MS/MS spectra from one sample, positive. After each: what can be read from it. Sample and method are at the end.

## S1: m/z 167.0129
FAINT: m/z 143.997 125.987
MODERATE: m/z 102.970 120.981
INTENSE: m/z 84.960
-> Likely inorganic or metal-containing ion.

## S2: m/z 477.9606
FAINT: m/z 115.087 [C5H11N2O+] 289.857 [C6H2Br2N3O+ loss of C9H16O4] 225.948 444.939 264.885
MODERATE: m/z 98.060 [C5H8NO+] 330.860 [C10H5Br2O3+ loss of C5H13N3O2] 240.973 [C9H8BrNO2+•]
INTENSE: m/z 292.881 [C8H7Br2O2+ loss of C7H11N3O3]
-> C15H18Br2N3O5+; most likely C15H17Br2N3O5 as [M+H]+. No structure assigned.

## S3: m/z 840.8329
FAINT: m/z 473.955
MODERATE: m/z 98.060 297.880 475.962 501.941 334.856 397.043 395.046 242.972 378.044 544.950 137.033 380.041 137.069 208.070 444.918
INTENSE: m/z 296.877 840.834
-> By mass alone: 98.060 C5H8NO+.

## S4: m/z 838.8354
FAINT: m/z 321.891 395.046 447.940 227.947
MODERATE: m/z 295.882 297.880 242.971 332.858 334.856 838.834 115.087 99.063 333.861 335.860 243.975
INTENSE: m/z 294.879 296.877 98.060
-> By mass alone: 115.087 C5H11N2O+, 98.060 C5H8NO+.

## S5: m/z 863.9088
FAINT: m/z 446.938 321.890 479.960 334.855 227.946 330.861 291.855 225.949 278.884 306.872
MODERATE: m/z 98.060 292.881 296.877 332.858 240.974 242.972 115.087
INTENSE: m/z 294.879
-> By mass alone: 115.087 C5H11N2O+, 98.060 C5H8NO+.

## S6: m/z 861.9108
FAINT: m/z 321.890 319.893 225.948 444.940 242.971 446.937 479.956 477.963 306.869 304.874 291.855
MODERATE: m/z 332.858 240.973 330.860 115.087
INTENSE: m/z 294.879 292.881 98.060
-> By mass alone: 115.087 C5H11N2O+, 98.060 C5H8NO+.

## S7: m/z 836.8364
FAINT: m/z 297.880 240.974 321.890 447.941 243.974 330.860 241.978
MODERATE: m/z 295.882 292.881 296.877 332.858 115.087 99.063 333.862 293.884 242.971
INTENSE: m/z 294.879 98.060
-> By mass alone: 115.087 C5H11N2O+, 98.060 C5H8NO+.

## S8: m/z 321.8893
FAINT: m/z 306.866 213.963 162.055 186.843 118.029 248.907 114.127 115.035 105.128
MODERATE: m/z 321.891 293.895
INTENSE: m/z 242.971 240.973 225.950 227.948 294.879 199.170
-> Likely inorganic or metal-containing ion.

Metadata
Acquired on: Q Exactive
Study design: Sponge extracts were analyzed by LC-MS in positive mode to look for halogenated metabolites. Samples were run without metal infusion and with post-column infusion of calcium, vanadium and magnesium or of iron, copper and zinc to detect metal adducts.
Preparation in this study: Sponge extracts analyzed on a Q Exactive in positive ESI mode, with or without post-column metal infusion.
Material: sponge extract
Method: positive mode, V/Ca/Mg infusion
Project: 06102022 QE pos-mode
Tags: sponge, metal, halogen
